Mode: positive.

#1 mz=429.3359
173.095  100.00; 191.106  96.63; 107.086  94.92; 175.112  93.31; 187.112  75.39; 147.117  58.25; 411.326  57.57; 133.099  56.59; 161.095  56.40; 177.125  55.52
Likely formula C28H44O3 ([M+H]+, ion C28H45O3+). tR 8.1 min.
Peak formulas, by exact mass: 411.326: C28H43O2+ (H2O lost); 191.106: C12H15O2+; 187.112: C13H15O+; 175.112: C12H15O+; 147.117: C11H15+; 107.086: C8H11+
Ranked candidates for C28H44O3 [M+H]+: Ergosterol peroxide, CC(C)C(C)C=CC(C)C1CCC2C1(C)CCC1C23C=CC2(CC(O)CCC12C)OO3, p=30%; CC(C)CC=CC(C)C1CCC2C1(C)CCC1C23C=CC2(CC(C)(O)CCC12C)OO3, p=9%; CC(C)C(C)C=CC(C)C1CCC2(C)C1CCC1C3(C)CCC(O)CC34C=CC12OO4, p=4%; not listed, p=57%

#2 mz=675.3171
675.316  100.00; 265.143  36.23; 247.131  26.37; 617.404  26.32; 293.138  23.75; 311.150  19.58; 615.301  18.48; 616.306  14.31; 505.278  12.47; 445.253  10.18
Ion formula probably C40H43N4O6+. This scan alone may not settle the call. tR 8.1 min.
Peak formulas, by exact mass: 675.316: C40H43N4O6+ precursor; 505.278: C29H37N4O4+ (C11H6O2 lost); 445.253: C33H33O+; 265.143: C15H21O4+; 247.131: C13H17N3O2+•

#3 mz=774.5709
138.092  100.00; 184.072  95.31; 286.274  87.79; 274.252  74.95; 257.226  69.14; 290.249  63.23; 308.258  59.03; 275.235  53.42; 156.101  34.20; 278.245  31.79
By mass alone: 138.092 C8H12NO+. tR 8.1 min.

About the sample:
Source: Atta texana
Mass spectrometer: maXis
Run details: method: C18 reversed phase LC, maXis Q-TOF, ESI positive; extract: dichloromethane-methanol (2:1); setting: fungus garden layer B; material: fungus garden
Study: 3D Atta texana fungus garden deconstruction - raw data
